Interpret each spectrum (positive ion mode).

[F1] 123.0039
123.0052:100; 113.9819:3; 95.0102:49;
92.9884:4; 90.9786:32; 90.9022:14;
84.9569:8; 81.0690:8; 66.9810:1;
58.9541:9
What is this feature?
Likely inorganic or metal-containing ion. Retention time: 806 s.

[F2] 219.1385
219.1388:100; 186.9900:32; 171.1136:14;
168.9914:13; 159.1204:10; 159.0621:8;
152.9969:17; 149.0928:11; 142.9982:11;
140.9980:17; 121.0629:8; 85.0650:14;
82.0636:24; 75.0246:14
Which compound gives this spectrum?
The ion is C14H19O2+. A better scan would help confirm this. Some main peaks are unassigned, so the spectrum may be mixed. Retention time: 839 s.

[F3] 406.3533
406.3541:100 <C22H48NO5+ (precursor)>; 388.3054:3; 362.3230:2;
347.1832:2; 344.3174:15 <C20H42NO3+ (loss of C2H6O2)>; 343.1745:3;
329.1842:3; 300.2889:21 <C18H38NO2+>; 280.9581:3;
273.1113:2; 244.1341:3; 181.0842:3;
99.1155:5; 59.0489:2 <C3H7O+>
Annotation?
Ion formula probably C22H48NO5+. Retention time: 834 s.

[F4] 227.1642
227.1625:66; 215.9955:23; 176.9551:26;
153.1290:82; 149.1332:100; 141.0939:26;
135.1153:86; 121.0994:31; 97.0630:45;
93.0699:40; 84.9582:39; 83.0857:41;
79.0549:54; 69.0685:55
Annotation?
The ion is C13H23O3+. A better scan would help confirm this. Some main peaks are unassigned, so the spectrum may be mixed. Retention time: 844 s.

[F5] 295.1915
295.1918:23 <C17H27O4+ (precursor)>; 221.1167:100 <C13H17O3+ (loss of C4H10O)>; 203.1063:18;
193.1227:42 <C12H17O2+>; 175.1104:42 <C12H15O+>; 153.1285:17 <C10H17O+>;
139.1093:35; 137.1293:18; 111.0785:31;
101.0233:40 <C4H5O3+>; 85.0276:62 <C4H5O2+>; 83.0863:23 <C6H11+>;
81.0713:17; 57.0702:25 <C4H9+>
What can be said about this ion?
C17H27O4+; most likely C17H26O4 as [M+H]+. No structure assigned. Retention time: 841 s.

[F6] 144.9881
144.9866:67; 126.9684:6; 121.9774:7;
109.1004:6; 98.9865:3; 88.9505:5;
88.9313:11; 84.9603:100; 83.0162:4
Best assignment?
Likely inorganic or metal-containing ion. Retention time: 813 s.

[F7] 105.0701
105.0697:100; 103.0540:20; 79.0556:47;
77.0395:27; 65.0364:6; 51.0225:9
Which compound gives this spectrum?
The ion is C8H9+. Retention time: 801 s.

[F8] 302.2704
302.2708:90 <C17H36NO3+ (precursor)>; 267.1929:6; 257.0672:4;
242.2492:100 <C15H32NO+ (loss of C2H4O2)>; 241.2353:11; 240.2326:5 <C15H30NO+ (loss of C2H6O2)>;
239.1976:4; 203.1725:5; 183.1144:5;
135.0793:4 <C9H11O+>; 134.0758:4; 133.0992:5;
109.1015:4; 88.0765:21 <C4H10NO+>
Annotation?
C17H36NO3+; most likely C17H35NO3 as [M+H]+. No structure assigned. A better scan would help confirm this. Retention time: 843 s.

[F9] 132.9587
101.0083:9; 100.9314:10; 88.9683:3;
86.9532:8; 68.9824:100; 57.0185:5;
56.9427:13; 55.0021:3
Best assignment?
Likely inorganic or metal-containing ion. Retention time: 821 s.

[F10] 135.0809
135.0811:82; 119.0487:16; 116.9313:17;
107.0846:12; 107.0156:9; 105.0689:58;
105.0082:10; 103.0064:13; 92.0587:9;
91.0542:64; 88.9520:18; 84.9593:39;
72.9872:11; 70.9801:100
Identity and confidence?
C9H11O+; most likely C9H10O as [M+H]+. No structure assigned. Retention time: 803 s.

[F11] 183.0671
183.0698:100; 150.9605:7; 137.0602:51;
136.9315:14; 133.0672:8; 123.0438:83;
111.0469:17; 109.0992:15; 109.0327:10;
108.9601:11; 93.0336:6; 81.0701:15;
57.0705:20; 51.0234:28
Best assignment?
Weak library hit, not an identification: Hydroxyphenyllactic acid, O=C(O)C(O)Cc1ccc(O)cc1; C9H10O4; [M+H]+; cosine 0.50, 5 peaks. No confident formula. Losses from the precursor: CH2O2 to 137.0602, C5H8O4 to 51.0234. Retention time: 835 s.

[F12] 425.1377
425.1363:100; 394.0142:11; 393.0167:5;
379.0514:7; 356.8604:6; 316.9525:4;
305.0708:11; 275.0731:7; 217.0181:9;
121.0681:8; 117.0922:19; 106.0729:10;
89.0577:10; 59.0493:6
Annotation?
The ion is C22H26KO6+. This ion alone may not settle the call. Retention time: 800 s.

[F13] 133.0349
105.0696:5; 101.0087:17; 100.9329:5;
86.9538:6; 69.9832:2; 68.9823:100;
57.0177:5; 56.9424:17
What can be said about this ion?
Probably not a sample metabolite as such: magnesium adduct ion, MgC3H9O4+. Retention time: 814 s.

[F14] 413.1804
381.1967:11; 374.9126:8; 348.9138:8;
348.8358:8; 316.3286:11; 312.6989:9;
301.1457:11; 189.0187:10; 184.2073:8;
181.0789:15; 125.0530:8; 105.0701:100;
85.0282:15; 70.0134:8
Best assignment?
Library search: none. No confident formula. Retention time: 807 s.

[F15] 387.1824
387.1801:3 <C22H27O6+ (precursor)>; 351.2372:4; 322.9787:2;
318.8819:2; 295.1948:24; 293.1783:3;
269.0767:3; 230.2464:4; 224.1064:2;
121.0661:3; 105.0699:100 <C8H9+>; 93.0709:6 <C7H9+>;
86.0957:8; 59.0483:10 <C3H7O+>
What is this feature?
Ion formula probably C22H27O6+. A better scan would help confirm this. Retention time: 834 s.
Possible structures for C22H26O6 [M+H]+ (probability): Cc1ccc(C2OC3COC(c4ccc(C)cc4)OC3C(C(O)CO)O2)cc1 0.31; Cc1cccc(C2OC3COC(c4cccc(C)c4)OC3C(C(O)CO)O2)c1 0.12; not listed 0.57

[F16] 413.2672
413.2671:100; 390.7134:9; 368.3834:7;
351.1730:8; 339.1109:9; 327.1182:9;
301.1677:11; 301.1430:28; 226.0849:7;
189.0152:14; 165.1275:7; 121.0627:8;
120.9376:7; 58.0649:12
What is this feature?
Ion formula probably C24H38NaO4+. Retention time: 846 s.

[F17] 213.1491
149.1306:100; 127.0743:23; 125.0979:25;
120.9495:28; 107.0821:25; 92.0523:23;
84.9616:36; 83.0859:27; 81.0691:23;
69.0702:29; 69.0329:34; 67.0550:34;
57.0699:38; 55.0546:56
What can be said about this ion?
The ion is C12H21O3+. Some main peaks are unassigned, so the spectrum may be mixed. Retention time: 819 s.

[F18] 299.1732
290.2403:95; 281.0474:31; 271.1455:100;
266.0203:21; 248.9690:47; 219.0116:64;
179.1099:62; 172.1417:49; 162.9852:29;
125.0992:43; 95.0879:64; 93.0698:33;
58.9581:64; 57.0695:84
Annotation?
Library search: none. No confident formula. Retention time: 835 s.

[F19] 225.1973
225.1951:100 <C13H25N2O+ (precursor)>; 209.0456:2; 192.9367:5;
190.0705:1; 178.9966:19; 176.1604:1;
154.9553:4; 149.1632:1; 149.1281:13;
143.1171:14 <C7H15N2O+ (loss of C6H10)>; 100.9811:2; 100.1120:42 <C6H14N+>;
84.9601:8; 83.9103:2
Identity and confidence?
Tentatively Dicyclohexylurea, O=C(NC1CCCCC1)NC1CCCCC1 (C13H24N2O, [M+H]+). Class: Organic carbonic acids and derivatives. Retention time: 807 s.
Possible structures for C13H24N2O [M+H]+ (probability): Dicyclohexylurea, O=C(NC1CCCCC1)NC1CCCCC1 0.69; not listed 0.31

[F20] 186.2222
186.2244:22; 153.9075:4; 149.0193:4;
122.9668:3; 114.9673:5; 109.9948:2;
85.1015:9 <C6H13+>; 83.0854:5 <C6H11+>; 81.0719:6;
71.0870:25; 60.9592:7; 57.0696:100 <C4H9+>
What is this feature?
The ion is C12H28N+. Class: Organonitrogen compounds. A better scan would help confirm this. Retention time: 842 s.

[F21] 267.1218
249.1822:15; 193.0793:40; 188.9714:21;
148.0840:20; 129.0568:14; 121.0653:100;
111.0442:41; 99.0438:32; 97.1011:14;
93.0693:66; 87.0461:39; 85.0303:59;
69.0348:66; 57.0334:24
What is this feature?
The ion is C14H19O5+. A better scan would help confirm this. Retention time: 802 s.

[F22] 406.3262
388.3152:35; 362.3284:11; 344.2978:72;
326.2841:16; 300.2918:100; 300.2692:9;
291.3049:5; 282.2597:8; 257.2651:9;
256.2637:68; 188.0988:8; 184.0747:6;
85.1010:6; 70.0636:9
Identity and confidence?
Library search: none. No confident formula. Losses from the precursor: H2O to 388.3152. Retention time: 830 s.

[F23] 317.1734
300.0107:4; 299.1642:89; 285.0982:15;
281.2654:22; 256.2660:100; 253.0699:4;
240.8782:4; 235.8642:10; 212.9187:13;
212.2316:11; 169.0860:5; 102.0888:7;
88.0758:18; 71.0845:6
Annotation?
Ion formula probably C17H26NaO4+. This ion alone may not settle the call. Some main peaks are unassigned, so the spectrum may be mixed. Retention time: 832 s.

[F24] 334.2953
334.2965:100 <C18H40NO4+ (precursor)>; 316.2708:4; 298.2571:13;
286.2709:8; 242.2490:32 <C15H32NO+ (loss of C3H8O3)>; 221.1543:3;
203.0448:3; 166.1079:4 <C6H16NO4+>; 118.0846:4;
104.0710:3 <C4H10NO2+>; 88.0787:4; 86.0613:4 <C4H8NO+>;
58.0646:7 <C3H8N+>; 56.0498:4 <C3H6N+>
What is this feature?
C18H40NO4+; most likely C18H39NO4 as [M+H]+. No structure assigned. A better scan would help confirm this. Retention time: 835 s.
Possible structures for C18H39NO4 [M+H]+ (probability): CCCCCCCCCCCC[N+]([O-])(CCO)CCOCCO (in silico) 0.11; 3-[2,3-dihydroxypropyl(dodecyl)amino]propane-1,2-diol, CCCCCCCCCCCCN(CC(O)CO)CC(O)CO 0.10; not listed 0.79

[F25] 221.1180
170.9893:5; 161.0949:19 <C11H13O+ (loss of C2H4O2)>; 147.1208:5;
123.0428:5 <C7H7O2+ (loss of C6H10O)>; 111.0786:7; 110.9745:7;
109.0643:5 <C7H9O+>; 105.0341:29 <C7H5O+>; 99.0804:7 <C6H11O+>;
90.9762:19; 89.0595:5; 84.9598:6;
57.0696:15 <C4H9+>; 57.0336:100 <C3H5O+>
Which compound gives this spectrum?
Ion formula probably C13H17O3+. Retention time: 848 s.

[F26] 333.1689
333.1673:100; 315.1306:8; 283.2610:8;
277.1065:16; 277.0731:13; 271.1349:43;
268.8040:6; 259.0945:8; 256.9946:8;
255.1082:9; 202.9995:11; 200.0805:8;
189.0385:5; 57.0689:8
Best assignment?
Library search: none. No confident formula. Losses from the precursor: C4H8 to 277.1065. Retention time: 833 s.

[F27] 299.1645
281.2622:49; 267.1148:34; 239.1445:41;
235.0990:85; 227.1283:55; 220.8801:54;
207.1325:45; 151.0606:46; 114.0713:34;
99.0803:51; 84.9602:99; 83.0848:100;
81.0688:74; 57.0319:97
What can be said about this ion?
Ion formula probably C19H23O3+. Some main peaks are unassigned, so the spectrum may be mixed. Retention time: 836 s.

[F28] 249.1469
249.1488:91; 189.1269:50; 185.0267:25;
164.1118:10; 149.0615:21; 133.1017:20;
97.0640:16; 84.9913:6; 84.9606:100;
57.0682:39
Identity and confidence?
The ion is C13H22NaO3+. This ion alone may not settle the call. Retention time: 842 s.

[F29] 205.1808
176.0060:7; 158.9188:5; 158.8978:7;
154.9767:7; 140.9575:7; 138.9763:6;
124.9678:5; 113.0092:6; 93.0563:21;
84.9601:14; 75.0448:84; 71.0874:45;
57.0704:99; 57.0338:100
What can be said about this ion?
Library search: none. Ranked ion formulas (unconfirmed): C11H25O3+ 0.59. Top candidate: [M+H]+ of C11H24O3. Assuming C11H25O3+: assigned ions: 75.0448 C3H7O2+, 57.0704 C4H9+, 57.0338 C3H5O+. Retention time: 846 s.

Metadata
Species: Mus musculus
Instrument: 6545 Q-TOF LC/MS
Treatment: untreated
Health: healthy
Material: bronchoalveolar lavage fluid
Extract: chloroform-methanol-water (1:3:1)
Latitude and longitude as deposited: 40.00 N, 83.02 W
Study: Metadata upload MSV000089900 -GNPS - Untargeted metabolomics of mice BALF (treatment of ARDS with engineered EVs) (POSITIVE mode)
Tags: BALF, Mouse, ARDS, Extracellular vesicles
Accession: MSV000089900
